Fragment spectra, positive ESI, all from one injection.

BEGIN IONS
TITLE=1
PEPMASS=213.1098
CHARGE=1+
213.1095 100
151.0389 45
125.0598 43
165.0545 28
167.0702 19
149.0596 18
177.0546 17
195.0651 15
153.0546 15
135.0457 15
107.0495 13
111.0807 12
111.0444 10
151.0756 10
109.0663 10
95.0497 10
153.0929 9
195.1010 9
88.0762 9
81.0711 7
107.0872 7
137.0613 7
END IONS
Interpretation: Best ion formula, uncertain: C9H18NaO4+. The call may need more than this one scan. Observed at 63 s.

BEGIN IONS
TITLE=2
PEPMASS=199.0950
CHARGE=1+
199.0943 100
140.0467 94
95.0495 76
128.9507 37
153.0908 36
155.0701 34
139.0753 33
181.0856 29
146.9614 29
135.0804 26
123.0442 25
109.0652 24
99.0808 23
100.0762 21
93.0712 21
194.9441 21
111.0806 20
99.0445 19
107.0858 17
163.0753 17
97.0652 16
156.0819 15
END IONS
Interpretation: Neutral losses: H2O to 181.0856, CH2O2 to 153.0908. Low-mass fragments fit 155.0701 C8H11O3+, 135.0804 C9H11O+, 123.0442 C7H7O2+, 111.0806 C7H11O+, 109.0652 C7H9O+, 107.0858 C8H11+, 99.0808 C6H11O+, 99.0445 C5H7O2+, 97.0652 C6H9O+, 95.0495 C6H7O+. Observed at 67 s.

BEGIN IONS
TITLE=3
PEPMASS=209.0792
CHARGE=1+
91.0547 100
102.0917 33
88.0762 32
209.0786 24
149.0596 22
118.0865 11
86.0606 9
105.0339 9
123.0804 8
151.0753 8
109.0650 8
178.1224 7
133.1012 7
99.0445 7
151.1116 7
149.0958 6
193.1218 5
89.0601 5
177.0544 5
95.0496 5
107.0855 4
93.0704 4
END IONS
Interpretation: Best ion formula, uncertain: C9H14NaO4+. Possibly formed in the source. Observed at 67 s.
Peak assignments: 209.0786 C9H14NaO4+ (precursor) | 151.0753 C9H11O2+ (loss of H3NaO2) | 149.0596 C9H9O2+ (loss of H5NaO2) | 123.0804 C8H11O+ (loss of CH3NaO3) | 109.0650 C7H9O+ (loss of C2H5NaO3) | 107.0855 C8H11+ (loss of CH3NaO4) | 105.0339 C7H5O+ (loss of C2H9NaO3) | 99.0445 C5H7O2+ (loss of C4H7NaO2) | 95.0496 C6H7O+ (loss of C3H7NaO3) | 93.0704 C7H9+ (loss of C2H5NaO4) | 91.0547 C7H7+ (loss of C2H7NaO4) | 89.0601 C4H9O2+ (loss of C5H5NaO2)

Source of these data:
Source given for the study: drinking fountain
Mass spectrometer: Q Exactive
Preparation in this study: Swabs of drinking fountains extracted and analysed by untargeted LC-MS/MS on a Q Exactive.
Material: drinking fountain swab
Setting: public drinking fountain
Dataset: Wide MS Course Human Habitat Group 5
